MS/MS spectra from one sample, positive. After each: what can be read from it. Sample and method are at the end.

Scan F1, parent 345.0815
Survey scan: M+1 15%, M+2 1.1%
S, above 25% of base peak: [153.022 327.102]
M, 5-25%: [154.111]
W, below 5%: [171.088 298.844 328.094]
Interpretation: Best ion formula, uncertain: C14H17O10+. This scan alone may not settle the call. Much of the strong signal is not assigned to this ion. Retention 14.3 min. CE 35.

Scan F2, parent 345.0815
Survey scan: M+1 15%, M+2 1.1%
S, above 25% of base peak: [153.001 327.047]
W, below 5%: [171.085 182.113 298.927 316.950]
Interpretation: Best ion formula, uncertain: C14H17O10+. This scan alone may not settle the call. Much of the strong signal is not assigned to this ion. Retention 14.3 min. CE 35.

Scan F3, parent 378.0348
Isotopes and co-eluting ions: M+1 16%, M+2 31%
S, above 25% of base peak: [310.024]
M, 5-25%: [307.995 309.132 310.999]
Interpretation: Reads as inorganic or metal-containing ion. This scan alone may not settle the call. (p = 0.78). Retention 14.3 min. CE 35.

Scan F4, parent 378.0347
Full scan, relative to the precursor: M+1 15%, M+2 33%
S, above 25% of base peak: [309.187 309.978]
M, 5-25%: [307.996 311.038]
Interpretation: Reads as inorganic or metal-containing ion. This scan alone may not settle the call. (p = 0.78). Retention 14.4 min. CE 35.

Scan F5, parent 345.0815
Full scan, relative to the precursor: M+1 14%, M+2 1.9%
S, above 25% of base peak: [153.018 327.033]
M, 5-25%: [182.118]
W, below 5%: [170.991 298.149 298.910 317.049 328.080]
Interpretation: [M+H]+ of C14H16O10; best candidate, uncertain: Theogallin, O=C(OC1CC(O)(C(=O)O)CC(O)C1O)c1cc(O)c(O)c(O)c1. (p = 0.54). Retention 14.4 min. CE 35.
Ranked candidates for C14H16O10 [M+H]+: Theogallin, O=C(OC1CC(O)(C(=O)O)CC(O)C1O)c1cc(O)c(O)c(O)c1: 54%; 4-O-Galloylquinic acid, O=C(OC1C(O)CC(O)(C(=O)O)CC1O)c1cc(O)c(O)c(O)c1: 5%; something else: 41%
Peak formulas, by exact mass: m/z 153.018 C7H5O4+

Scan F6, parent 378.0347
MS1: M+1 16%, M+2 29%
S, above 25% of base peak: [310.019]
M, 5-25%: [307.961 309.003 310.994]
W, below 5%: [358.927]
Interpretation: Reads as inorganic or metal-containing ion. This scan alone may not settle the call. (p = 0.78). Retention 14.4 min. CE 35.

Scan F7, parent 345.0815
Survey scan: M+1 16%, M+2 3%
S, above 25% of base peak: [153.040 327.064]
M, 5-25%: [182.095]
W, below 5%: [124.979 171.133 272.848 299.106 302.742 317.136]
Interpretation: [M+H]+ of C14H16O10; probably Theogallin, O=C(OC1CC(O)(C(=O)O)CC(O)C1O)c1cc(O)c(O)c(O)c1 or a near isomer. This scan alone may not settle the call. (p = 0.75). Retention 14.4 min. CE 35.
Ranked candidates for C14H16O10 [M+H]+: Theogallin, O=C(OC1CC(O)(C(=O)O)CC(O)C1O)c1cc(O)c(O)c(O)c1: 14%; something else: 86%
Peak formulas, by exact mass: m/z 153.040 C4H9O6+

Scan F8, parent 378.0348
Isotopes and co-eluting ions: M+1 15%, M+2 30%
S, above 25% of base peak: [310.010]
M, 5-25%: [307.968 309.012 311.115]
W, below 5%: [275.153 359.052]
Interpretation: Reads as inorganic or metal-containing ion. This scan alone may not settle the call. (p = 0.78). Retention 14.4 min. CE 35.

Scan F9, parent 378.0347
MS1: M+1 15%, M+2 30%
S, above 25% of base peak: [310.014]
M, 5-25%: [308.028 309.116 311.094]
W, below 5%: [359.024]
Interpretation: Reads as inorganic or metal-containing ion. This scan alone may not settle the call. (p = 0.78). Retention 14.5 min. CE 35.

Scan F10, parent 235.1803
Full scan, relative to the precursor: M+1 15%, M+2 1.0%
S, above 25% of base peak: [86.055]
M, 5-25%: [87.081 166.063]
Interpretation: Best ion formula, uncertain: C14H23N2O+. Much of the strong signal is not assigned to this ion. Retention 14.5 min. CE 35.

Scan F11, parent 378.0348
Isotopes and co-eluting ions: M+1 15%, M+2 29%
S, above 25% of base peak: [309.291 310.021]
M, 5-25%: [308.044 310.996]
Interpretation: Reads as inorganic or metal-containing ion. This scan alone may not settle the call. (p = 0.78). Retention 14.5 min. CE 35.

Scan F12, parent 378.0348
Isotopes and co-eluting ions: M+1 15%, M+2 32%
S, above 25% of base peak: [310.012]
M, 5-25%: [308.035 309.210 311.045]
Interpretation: Reads as inorganic or metal-containing ion. This scan alone may not settle the call. (p = 0.78). Retention 14.5 min. CE 35.

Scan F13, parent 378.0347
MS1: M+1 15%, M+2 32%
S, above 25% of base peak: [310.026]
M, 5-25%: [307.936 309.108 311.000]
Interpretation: Reads as inorganic or metal-containing ion. This scan alone may not settle the call. (p = 0.78). Retention 14.6 min. CE 35.

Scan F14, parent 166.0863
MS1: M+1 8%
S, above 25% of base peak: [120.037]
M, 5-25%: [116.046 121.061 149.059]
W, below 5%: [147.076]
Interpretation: Best ion formula, uncertain: C9H12NO2+. This scan alone may not settle the call. Much of the strong signal is not assigned to this ion. Retention 14.6 min. CE 35.

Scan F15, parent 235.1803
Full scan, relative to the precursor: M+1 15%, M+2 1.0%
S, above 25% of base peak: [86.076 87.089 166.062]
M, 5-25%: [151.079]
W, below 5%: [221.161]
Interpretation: Best ion formula, uncertain: C14H23N2O+. Much of the strong signal is not assigned to this ion. Retention 14.6 min. CE 35.

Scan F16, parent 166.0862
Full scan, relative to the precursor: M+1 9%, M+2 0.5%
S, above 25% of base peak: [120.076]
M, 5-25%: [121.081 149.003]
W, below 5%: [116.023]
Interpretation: Best ion formula, uncertain: C9H12NO2+. Much of the strong signal is not assigned to this ion. Retention 14.6 min. CE 35.

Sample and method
Listed for the study as a whole: Jatropha curcas, blank sample
MS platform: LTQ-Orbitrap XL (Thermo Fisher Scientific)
Sample metadata: organism: Jatropha curcas; tissue: fruit; dev stage: stage 1 (female flower-buds)
Title: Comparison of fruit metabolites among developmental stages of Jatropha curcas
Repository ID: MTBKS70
